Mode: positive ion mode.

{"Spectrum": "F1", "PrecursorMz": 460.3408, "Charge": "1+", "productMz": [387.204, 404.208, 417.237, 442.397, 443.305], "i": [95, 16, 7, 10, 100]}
Tentative composition C28H46NO4+. This scan alone may not settle the call. Some main peaks are unassigned, so the spectrum may be mixed. Retention 21.1 min.

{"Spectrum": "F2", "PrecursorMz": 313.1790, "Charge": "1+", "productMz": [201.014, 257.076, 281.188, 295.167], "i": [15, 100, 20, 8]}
Tentative composition C20H25O3+. This scan alone may not settle the call. Some main peaks are unassigned, so the spectrum may be mixed. Retention 20.7 min.

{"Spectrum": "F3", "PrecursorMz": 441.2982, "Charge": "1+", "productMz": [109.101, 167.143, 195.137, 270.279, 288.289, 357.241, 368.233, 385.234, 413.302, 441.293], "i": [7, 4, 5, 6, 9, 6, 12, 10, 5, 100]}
Mass differences fit CO to 413.302, C4H8 to 385.234. Tentative formulas, best first: C23H41N2O6+ (100% of fragment height). Retention 21.7 min.

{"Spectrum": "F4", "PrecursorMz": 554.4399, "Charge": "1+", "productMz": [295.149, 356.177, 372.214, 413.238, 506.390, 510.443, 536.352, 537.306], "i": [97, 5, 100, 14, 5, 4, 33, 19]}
Composition C32H60NO6+; not identified further. This scan alone may not settle the call. Retention 20.9 min.

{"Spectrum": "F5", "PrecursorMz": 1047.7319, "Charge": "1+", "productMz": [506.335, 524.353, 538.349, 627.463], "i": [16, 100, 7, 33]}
Composition C52H109N2O14P2+; not identified further. This scan alone may not settle the call. Some main peaks are unassigned, so the spectrum may be mixed. Retention 21.5 min.

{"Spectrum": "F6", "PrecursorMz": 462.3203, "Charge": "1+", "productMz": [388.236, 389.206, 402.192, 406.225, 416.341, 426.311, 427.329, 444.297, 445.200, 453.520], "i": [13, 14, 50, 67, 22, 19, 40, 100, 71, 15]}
Tentative composition C27H44NO5+. This scan alone may not settle the call. Some main peaks are unassigned, so the spectrum may be mixed. Retention 21.5 min.

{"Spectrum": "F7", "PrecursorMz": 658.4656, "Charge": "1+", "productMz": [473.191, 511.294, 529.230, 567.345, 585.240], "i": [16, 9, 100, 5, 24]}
Composition C39H64NO7+; not identified further. This scan alone may not settle the call. Some main peaks are unassigned, so the spectrum may be mixed. Retention 21.7 min.

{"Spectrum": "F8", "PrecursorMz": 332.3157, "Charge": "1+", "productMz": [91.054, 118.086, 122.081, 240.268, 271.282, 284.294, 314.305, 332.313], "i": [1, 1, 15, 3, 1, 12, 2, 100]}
Tentative composition C19H42NO3+. Retention 21.4 min.
Peak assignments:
- m/z 91.054 C7H7+
- m/z 118.086 C5H12NO2+
- m/z 122.081 C4H12NO3+
- m/z 240.268 C16H34N+
- m/z 284.294 C18H38NO+
- m/z 314.305 C19H40NO2+
- m/z 332.313 C19H42NO3+ (precursor)

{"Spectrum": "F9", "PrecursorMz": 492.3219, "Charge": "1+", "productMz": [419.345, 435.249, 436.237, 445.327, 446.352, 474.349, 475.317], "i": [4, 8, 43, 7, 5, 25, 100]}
Tentative composition C28H47NO4P+. Another ion of the same compound would help confirm this. Retention 21.7 min.

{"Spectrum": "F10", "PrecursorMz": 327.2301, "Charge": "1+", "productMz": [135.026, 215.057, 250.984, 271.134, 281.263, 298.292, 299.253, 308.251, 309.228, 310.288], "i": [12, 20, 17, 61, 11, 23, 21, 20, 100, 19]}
Composition C22H31O2+; not identified further. This scan alone may not settle the call. Some main peaks are unassigned, so the spectrum may be mixed. Retention 21.4 min.

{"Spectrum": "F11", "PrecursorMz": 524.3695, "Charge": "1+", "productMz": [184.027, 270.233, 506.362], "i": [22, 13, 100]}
Tentative composition C26H55NO7P+. This scan alone may not settle the call. Retention 21.2 min.
Peak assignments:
- m/z 506.362 C26H53NO6P+

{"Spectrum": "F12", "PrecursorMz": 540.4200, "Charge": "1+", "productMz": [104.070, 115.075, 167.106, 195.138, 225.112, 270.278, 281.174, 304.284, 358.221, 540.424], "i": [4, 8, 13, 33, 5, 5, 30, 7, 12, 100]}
Tentative composition C31H58NO6+. Retention 21.6 min.
Peak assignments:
- m/z 104.070 C4H10NO2+
- m/z 115.075 C6H11O2+
- m/z 167.106 C10H15O2+
- m/z 195.138 C12H19O2+
- m/z 225.112 C12H17O4+
- m/z 270.278 C17H36NO+
- m/z 281.174 C16H25O4+
- m/z 304.284 C17H38NO3+
- m/z 358.221 C18H32NO6+
- m/z 540.424 C31H58NO6+ (precursor)

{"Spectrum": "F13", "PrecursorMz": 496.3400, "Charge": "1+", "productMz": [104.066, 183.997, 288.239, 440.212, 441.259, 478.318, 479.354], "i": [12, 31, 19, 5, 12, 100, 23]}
Composition C24H51NO7P+; not identified further. This scan alone may not settle the call. Some main peaks are unassigned, so the spectrum may be mixed. Retention 21.2 min.

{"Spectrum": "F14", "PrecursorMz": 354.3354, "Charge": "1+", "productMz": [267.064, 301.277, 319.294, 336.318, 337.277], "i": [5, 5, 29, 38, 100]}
Tentative composition C22H44NO2+. This scan alone may not settle the call. Some main peaks are unassigned, so the spectrum may be mixed. Retention 21.1 min.

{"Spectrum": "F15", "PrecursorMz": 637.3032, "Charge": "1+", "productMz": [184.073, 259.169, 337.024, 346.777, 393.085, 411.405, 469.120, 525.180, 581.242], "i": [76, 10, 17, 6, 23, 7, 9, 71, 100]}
Mass differences fit C4H8 to 581.242. Tentative formulas, best first: C29H49O15+ (89% of fragment height); C27H50NaO15+ (89% of fragment height). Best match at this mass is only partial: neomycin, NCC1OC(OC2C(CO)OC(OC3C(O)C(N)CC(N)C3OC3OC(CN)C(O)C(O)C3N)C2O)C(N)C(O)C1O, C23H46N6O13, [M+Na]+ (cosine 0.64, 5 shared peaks). Retention 21.3 min.

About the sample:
Species: Homo sapiens
Acquired on: LTQ Orbitrap Velos
Preparation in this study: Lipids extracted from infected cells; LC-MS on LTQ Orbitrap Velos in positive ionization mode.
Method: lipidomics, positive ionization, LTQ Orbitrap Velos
Material: cells
Dose: MOI 5
Strain: 2B4
Treatment: mock infection
Time: 60 h post-infection
Title: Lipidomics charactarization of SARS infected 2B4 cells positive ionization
